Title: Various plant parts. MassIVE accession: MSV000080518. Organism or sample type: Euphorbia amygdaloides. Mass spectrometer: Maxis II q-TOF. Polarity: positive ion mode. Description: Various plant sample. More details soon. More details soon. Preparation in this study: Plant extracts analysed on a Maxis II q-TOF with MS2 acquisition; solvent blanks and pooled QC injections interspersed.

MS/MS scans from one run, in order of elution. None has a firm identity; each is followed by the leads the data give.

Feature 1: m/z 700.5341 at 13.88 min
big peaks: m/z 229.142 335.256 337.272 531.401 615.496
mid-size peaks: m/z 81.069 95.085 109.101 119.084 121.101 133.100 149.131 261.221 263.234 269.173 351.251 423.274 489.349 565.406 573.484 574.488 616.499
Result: Small ions: 149.131 C11H17+, 119.084 C9H11+, 109.101 C8H13+, 95.085 C7H11+, 81.069 C6H9+. No confident formula. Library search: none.

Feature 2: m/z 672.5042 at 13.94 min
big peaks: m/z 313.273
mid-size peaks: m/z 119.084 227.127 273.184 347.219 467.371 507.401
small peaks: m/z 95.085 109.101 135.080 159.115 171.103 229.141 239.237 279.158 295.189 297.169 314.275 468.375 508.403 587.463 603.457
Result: C37H70NO9+; most likely C37H66O9 as [M+NH4]+. No structure assigned.
Peak assignments: 95.085 C7H11+; 109.101 C8H13+; 119.084 C9H11+; 135.080 C9H11O+; 159.115 C12H15+; 227.127 C12H19O4+; 229.141 C12H21O4+; 239.237 C16H31O+; 273.184 C18H25O2+; 279.158 C16H23O4+; 295.189 C17H27O4+; 297.169 C16H25O5+; 313.273 C19H37O3+; 347.219 C21H31O4+; 467.371 C28H51O5+; 507.401 C31H55O5+

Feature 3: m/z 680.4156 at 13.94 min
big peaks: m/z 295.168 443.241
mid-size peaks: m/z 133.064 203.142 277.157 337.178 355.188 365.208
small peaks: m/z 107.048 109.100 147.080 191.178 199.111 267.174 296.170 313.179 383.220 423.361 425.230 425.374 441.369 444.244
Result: C40H58NO8+; most likely C40H54O8 as [M+NH4]+. No structure assigned.
Peak assignments: 107.048 C7H7O+; 109.100 C8H13+; 133.064 C9H9O+; 147.080 C10H11O+; 191.178 C14H23+; 199.111 C14H15O+; 203.142 C14H19O+; 267.174 C19H23O+; 277.157 C20H21O+; 295.168 C20H23O2+; 313.179 C20H25O3+; 337.178 C22H25O3+; 355.188 C22H27O4+; 365.208 C24H29O3+; 383.220 C24H31O4+; 423.361 C30H47O+; 425.230 C26H33O5+; 425.374 C30H49O+; 441.369 C30H49O2+; 443.241 C26H35O6+

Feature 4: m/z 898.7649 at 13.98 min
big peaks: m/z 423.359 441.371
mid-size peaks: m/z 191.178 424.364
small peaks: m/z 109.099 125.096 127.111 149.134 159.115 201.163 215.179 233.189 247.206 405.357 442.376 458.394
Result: C60H100NO4+; most likely C30H48O2 as [2M+NH4]+. No structure assigned. This ion alone may not settle the call.
Peak assignments: 125.096 C8H13O+; 127.111 C8H15O+; 191.178 C14H23+; 215.179 C16H23+; 423.359 C30H47O+; 441.371 C30H49O2+

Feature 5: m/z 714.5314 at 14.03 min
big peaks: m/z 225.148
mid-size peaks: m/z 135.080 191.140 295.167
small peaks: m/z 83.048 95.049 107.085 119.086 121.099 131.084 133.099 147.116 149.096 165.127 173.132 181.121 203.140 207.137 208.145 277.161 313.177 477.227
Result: Small ions: 173.132 C13H17+, 165.127 C11H17O+, 149.096 C10H13O+, 147.116 C11H15+, 135.080 C9H11O+, 107.085 C8H11+, 95.049 C6H7O+. No confident formula. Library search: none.

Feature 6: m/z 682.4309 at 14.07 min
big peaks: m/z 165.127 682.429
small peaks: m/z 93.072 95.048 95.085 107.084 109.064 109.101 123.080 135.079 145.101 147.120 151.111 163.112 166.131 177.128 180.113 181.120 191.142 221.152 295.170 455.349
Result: Best ion formula, uncertain: C40H60NO8+. A better scan would help confirm this.
Peak assignments: 95.085 C7H11+; 109.064 C7H9O+; 109.101 C8H13+; 123.080 C8H11O+; 135.079 C9H11O+; 165.127 C11H17O+; 191.142 C13H19O+; 221.152 C14H21O2+; 682.429 precursor

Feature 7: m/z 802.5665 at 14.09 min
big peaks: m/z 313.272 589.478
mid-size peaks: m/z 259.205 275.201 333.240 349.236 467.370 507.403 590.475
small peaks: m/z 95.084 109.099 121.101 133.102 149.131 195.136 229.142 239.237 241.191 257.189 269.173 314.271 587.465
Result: Small ions: 149.131 C11H17+, 95.084 C7H11+. No confident formula. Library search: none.

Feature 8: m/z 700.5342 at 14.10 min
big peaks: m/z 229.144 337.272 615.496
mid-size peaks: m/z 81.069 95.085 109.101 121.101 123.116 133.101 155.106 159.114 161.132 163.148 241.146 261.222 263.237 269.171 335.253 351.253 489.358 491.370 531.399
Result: Small ions: 155.106 C9H15O2+, 123.116 C9H15+, 109.101 C8H13+, 95.085 C7H11+. No confident formula. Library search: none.
